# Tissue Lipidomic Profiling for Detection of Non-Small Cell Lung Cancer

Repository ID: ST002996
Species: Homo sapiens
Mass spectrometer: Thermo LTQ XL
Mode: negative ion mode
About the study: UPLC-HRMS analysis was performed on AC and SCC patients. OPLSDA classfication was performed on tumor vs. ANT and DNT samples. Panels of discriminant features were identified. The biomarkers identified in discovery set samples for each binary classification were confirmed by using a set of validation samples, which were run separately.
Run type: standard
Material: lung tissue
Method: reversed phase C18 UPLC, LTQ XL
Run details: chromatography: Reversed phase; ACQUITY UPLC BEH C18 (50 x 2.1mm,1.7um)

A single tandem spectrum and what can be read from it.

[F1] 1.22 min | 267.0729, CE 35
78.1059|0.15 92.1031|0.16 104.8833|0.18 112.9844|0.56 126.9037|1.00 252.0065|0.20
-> Tentative composition C10H11N4O5-. Much of the strong signal is not assigned to this ion.
